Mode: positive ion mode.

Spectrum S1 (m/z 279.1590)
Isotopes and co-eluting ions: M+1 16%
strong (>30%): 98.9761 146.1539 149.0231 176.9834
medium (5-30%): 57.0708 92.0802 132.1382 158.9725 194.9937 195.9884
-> Tentatively Dibutyl phthalate, CCCCOC(=O)c1ccccc1C(=O)OCCCC or a related isomer (C16H22O4, [M+H]+). Much of the strong signal is not assigned to this ion. It comes off at 11.5 min. CE 30.

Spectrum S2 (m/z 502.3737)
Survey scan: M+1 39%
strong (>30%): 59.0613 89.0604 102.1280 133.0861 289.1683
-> Ion formula probably C27H52NO7+. It comes off at 11.5 min. CE 30.

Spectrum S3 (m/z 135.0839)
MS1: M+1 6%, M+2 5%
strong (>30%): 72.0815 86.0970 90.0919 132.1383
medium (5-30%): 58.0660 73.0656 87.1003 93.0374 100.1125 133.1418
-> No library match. No confident formula. Precursor loses C3H6 to 93.0374. Low-mass fragments fit 73.0656 C4H9O+, 72.0815 C4H10N+, 58.0660 C3H8N+. It comes off at 11.5 min. CE 30.

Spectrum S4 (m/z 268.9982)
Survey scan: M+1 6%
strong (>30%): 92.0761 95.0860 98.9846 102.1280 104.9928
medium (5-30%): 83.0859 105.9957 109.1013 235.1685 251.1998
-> Likely salt cluster ion: C6H9O6Na4+. It comes off at 11.5 min. CE 30.

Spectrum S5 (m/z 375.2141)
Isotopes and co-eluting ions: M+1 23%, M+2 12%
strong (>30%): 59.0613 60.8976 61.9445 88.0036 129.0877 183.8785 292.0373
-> The ion is C17H36KO6+. This ion alone may not settle the call. Much of the strong signal is not assigned to this ion. It comes off at 11.5 min. CE 30.

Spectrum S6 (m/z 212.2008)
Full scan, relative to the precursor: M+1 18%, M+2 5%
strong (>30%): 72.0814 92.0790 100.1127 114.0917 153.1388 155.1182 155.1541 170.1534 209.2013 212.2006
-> Ion C13H26NO+, likely [M+H]+ of C13H25NO; structure open. It comes off at 11.5 min. CE 30.

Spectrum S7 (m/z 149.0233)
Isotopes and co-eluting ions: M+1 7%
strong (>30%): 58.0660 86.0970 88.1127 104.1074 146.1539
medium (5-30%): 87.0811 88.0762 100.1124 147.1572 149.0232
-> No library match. No confident formula. It comes off at 11.5 min. CE 30.

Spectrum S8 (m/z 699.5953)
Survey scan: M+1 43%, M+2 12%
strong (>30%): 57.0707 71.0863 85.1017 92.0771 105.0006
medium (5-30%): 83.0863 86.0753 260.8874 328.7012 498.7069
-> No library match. No confident formula. Low-mass fragments fit 85.1017 C6H13+, 83.0863 C6H11+, 71.0863 C5H11+, 57.0707 C4H9+. It comes off at 11.5 min. CE 30.

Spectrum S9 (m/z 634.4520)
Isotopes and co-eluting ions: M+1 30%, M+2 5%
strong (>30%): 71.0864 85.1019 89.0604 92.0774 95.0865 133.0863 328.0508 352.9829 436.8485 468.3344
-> The ion is C33H64NO10+. It comes off at 11.5 min. CE 30.

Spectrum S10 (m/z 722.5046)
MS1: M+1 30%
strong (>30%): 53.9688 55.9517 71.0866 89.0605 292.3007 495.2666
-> Ion formula probably C37H72NO12+. It comes off at 11.5 min. CE 30.
Annotated peaks: m/z 71.0866 C5H11+ | m/z 89.0605 C4H9O2+ | m/z 292.3007 C20H38N+

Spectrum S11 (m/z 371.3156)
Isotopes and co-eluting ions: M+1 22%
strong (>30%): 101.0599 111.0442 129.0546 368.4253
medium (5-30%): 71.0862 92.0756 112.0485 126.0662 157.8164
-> [M+H]+ of C22H42O4, probably Di(2-ethylhexyl) adipate, CCCCC(CC)COC(=O)CCCCC(=O)OCC(CC)CCCC. Likely class: Fatty Acyls. It comes off at 11.5 min. CE 30.
Structure candidates for C22H42O4 [M+H]+, most likely first: Di(2-ethylhexyl) adipate, CCCCC(CC)COC(=O)CCCCC(=O)OCC(CC)CCCC, p=0.78 | Dioctyl adipate, CCCCCCCCOC(=O)CCCCC(=O)OCCCCCCCC, p=0.05 | none of these, p=0.17
Annotated peaks: m/z 71.0862 C5H11+ | m/z 101.0599 C5H9O2+ | m/z 111.0442 C6H7O2+ | m/z 129.0546 C6H9O3+

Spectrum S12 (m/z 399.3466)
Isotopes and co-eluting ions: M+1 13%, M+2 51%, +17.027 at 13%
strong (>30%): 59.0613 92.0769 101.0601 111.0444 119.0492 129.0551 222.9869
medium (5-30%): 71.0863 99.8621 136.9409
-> Ion C24H47O4+, likely [M+H]+ of C24H46O4; structure open. Likely class: Fatty Acyls. It comes off at 11.5 min. CE 30.
Annotated peaks: m/z 71.0863 C5H11+ | m/z 101.0601 C5H9O2+ | m/z 111.0444 C6H7O2+ | m/z 119.0492 C8H7O+ | m/z 129.0551 C6H9O3+

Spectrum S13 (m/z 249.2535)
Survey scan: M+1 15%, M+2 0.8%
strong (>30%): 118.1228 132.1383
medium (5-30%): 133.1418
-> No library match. No confident formula. Low-mass fragments fit 132.1383 C7H18NO+, 118.1228 C6H16NO+. It comes off at 11.5 min. CE 30.

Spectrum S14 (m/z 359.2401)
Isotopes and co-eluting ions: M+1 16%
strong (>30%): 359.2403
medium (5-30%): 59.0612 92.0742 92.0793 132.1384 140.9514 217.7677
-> The ion is C17H36NaO6+. This ion alone may not settle the call. Much of the strong signal is not assigned to this ion. It comes off at 11.6 min. CE 30.

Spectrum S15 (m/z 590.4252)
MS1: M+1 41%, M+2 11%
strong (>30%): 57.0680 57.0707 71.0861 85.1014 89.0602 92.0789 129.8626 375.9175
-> Ion formula probably C31H60NO9+. This scan alone may not settle the call. It comes off at 11.6 min. CE 30.
Structure candidates for C31H56O9 [M+NH4]+, most likely first: CCCCCCCCCc1ccc(OCCOCCOCCOCCOCCOCCOCCOCCO)cc1, p=0.23 | none of these, p=0.77
Annotated peaks: m/z 57.0707 C4H9+ | m/z 71.0861 C5H11+ | m/z 85.1014 C6H13+

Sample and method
Organism: Homo sapiens
Mass spectrometer: Thermo Q Exactive Orbitrap
Strain: mobilized peripheral blood CD34+ cells
Material: cultured cells
Run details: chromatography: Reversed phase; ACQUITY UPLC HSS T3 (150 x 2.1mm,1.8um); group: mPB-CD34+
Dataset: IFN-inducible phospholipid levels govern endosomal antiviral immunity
